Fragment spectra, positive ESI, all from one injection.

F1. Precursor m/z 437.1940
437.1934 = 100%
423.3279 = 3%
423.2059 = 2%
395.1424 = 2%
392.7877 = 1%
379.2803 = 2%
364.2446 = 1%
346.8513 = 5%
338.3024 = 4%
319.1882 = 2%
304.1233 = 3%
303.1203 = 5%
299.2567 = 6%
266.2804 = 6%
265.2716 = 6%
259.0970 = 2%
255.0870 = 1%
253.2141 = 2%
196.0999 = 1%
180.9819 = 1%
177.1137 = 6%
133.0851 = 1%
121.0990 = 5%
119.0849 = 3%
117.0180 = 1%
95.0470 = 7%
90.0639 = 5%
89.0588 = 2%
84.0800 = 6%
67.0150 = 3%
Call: Low-mass fragments fit 119.0849 C9H11+, 89.0588 C4H9O2+, 84.0800 C5H10N+. Possible markers: 89.0588 (polyethylene glycol unit), 84.0800 (lysine or pipecolate immonium). No formula scored well. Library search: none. Elutes at 2.3 min.

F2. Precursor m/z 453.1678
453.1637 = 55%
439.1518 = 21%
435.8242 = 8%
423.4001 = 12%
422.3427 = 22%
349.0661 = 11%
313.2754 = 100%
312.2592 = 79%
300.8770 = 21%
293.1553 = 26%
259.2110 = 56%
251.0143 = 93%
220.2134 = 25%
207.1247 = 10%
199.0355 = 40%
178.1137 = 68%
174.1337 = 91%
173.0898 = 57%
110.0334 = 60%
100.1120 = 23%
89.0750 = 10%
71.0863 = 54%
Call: Low-mass fragments fit 100.1120 C6H14N+, 71.0863 C5H11+. No formula scored well. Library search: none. Elutes at 2.3 min.

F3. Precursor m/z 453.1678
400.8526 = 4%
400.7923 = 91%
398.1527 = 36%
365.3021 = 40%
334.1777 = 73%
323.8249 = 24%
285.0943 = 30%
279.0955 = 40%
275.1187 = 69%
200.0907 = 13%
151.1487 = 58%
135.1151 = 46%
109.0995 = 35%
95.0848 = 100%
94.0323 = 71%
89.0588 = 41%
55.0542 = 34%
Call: Low-mass fragments fit 151.1487 C11H19+, 95.0848 C7H11+, 89.0588 C4H9O2+, 55.0542 C4H7+. Possible markers: 89.0588 (polyethylene glycol unit). No formula scored well. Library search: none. Elutes at 2.3 min.

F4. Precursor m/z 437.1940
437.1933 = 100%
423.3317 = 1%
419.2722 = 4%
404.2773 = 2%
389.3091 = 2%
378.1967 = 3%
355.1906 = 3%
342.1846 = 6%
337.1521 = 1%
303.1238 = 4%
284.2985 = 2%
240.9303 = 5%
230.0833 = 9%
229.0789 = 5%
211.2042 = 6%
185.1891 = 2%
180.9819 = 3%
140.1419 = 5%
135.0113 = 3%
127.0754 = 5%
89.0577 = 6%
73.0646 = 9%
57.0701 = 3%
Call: Best ion formula, uncertain: C24H30NaO6+. A better scan would help confirm this. Elutes at 2.3 min.

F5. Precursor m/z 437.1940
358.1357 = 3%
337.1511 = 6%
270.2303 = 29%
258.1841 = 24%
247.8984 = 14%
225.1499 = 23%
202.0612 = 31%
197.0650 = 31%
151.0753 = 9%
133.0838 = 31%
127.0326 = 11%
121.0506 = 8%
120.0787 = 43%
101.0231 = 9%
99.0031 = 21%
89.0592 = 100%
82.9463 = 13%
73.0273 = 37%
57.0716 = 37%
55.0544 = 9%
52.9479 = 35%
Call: Best ion formula, uncertain: C24H30NaO6+. A better scan would help confirm this. Elutes at 2.3 min.

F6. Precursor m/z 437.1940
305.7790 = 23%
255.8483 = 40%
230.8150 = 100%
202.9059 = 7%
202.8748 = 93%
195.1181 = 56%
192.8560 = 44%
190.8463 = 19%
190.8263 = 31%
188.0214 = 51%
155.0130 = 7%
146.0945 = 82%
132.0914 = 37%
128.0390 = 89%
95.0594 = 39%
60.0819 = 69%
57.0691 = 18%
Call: Best ion formula, uncertain: C24H30NaO6+. A better scan would help confirm this. Some main peaks are unassigned, so the spectrum may be mixed. Elutes at 2.3 min.

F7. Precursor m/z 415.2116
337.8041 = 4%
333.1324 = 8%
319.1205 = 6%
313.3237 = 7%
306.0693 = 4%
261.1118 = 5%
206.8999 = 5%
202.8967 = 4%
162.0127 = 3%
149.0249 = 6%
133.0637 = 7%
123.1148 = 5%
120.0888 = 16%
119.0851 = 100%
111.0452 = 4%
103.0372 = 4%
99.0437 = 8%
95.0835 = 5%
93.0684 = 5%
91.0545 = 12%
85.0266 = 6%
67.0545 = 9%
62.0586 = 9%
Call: C24H31O6+; most likely C24H30O6 as [M+H]+. No structure assigned. (p = 0.80). Elutes at 2.3 min.

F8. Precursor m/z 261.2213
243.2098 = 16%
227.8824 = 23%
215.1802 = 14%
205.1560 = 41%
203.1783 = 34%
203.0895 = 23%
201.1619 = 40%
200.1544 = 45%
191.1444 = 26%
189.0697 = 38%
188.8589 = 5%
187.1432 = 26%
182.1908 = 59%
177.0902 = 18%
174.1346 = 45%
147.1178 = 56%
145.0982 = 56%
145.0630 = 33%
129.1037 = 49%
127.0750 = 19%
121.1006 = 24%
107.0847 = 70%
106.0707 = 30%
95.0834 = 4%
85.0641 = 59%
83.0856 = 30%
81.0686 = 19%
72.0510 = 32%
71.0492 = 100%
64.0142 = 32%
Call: Mass differences fit H2O to 243.2098, C2H6O to 215.1802. Low-mass fragments fit 121.1006 C9H13+, 107.0847 C8H11+, 83.0856 C6H11+, 71.0492 C4H7O+. No formula scored well. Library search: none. Elutes at 2.4 min.

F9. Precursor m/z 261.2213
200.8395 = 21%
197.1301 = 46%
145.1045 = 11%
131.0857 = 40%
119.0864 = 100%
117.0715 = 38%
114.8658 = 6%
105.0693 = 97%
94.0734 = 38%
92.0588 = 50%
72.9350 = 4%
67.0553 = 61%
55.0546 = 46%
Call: C18H29O+; most likely C18H28O as [M+H]+. No structure assigned. (p = 0.85). Elutes at 2.4 min.

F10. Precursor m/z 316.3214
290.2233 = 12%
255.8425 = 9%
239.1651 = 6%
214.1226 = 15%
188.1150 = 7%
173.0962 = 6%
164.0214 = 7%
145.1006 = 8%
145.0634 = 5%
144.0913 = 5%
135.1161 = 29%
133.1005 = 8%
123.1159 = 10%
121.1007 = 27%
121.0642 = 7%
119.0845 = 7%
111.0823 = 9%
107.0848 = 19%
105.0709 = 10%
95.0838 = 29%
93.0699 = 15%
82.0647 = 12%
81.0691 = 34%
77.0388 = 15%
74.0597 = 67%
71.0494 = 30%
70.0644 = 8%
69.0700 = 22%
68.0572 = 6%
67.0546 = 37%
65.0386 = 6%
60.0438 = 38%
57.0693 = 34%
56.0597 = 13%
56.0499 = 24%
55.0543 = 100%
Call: Best ion formula, uncertain: C19H42NO2+. (p = 0.84). Elutes at 2.4 min.

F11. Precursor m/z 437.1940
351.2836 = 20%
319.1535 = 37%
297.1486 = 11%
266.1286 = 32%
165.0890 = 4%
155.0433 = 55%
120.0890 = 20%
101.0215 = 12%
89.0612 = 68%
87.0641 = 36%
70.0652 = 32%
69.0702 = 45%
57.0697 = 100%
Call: Low-mass fragments fit 70.0652 C4H8N+, 69.0702 C5H9+, 57.0697 C4H9+. Possible markers: 70.0652 (proline immonium). No formula scored well. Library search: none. Elutes at 2.4 min.

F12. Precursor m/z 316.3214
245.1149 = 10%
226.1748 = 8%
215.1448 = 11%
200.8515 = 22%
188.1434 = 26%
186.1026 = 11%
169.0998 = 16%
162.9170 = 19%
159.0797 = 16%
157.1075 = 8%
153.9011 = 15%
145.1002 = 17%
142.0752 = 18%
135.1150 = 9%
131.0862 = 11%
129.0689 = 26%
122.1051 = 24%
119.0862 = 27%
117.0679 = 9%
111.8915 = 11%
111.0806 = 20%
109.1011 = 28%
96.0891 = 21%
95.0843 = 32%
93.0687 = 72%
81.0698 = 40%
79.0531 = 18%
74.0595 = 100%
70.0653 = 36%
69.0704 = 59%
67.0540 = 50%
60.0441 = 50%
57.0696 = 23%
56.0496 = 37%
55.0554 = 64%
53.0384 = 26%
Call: Best ion formula, uncertain: C19H42NO2+. A better scan would help confirm this. Elutes at 2.4 min.

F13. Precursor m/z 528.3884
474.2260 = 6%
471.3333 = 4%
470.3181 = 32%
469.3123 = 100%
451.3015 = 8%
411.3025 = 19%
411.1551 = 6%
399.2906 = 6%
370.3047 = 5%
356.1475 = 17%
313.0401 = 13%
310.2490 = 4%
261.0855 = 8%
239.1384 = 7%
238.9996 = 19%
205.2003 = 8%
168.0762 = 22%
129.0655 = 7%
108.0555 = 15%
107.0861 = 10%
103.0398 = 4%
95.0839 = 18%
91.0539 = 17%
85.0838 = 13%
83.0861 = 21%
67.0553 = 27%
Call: Low-mass fragments fit 168.0762 C7H10N3O2+, 129.0655 C5H9N2O2+, 107.0861 C8H11+, 91.0539 C7H7+, 83.0861 C6H11+. Possible markers: 91.0539 (benzyl or tropylium). No formula scored well. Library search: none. Elutes at 2.4 min.

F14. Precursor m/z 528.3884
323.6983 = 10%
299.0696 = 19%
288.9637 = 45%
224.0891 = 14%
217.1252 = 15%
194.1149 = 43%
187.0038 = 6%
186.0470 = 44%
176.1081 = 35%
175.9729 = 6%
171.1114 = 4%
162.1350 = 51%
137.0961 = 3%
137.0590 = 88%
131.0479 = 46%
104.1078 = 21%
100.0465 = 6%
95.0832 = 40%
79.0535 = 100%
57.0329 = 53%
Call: Best ion formula, uncertain: C29H54NO7+. (p = 0.58). Elutes at 2.4 min.

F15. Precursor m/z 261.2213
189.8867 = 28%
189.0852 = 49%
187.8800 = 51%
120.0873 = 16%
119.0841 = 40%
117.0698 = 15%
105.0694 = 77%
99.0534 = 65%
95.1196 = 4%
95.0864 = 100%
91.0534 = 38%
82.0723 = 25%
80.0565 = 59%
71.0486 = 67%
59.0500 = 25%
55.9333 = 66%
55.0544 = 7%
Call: Best ion formula, uncertain: C18H29O+. Elutes at 2.4 min.

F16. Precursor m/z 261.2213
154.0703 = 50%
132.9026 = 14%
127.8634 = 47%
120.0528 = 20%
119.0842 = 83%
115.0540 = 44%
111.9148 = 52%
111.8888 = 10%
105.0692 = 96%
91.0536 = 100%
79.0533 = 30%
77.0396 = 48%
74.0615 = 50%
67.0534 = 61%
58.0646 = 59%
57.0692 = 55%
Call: C18H29O+; most likely C18H28O as [M+H]+. No structure assigned. Elutes at 2.4 min.

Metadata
Sample origin: Tunicata
Mass spectrometer: 6545 Q-TOF LC/MS
Preparation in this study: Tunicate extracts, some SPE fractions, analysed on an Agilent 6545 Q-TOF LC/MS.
Method: Agilent 6545 Q-TOF LC/MS
Material: tunicate
Data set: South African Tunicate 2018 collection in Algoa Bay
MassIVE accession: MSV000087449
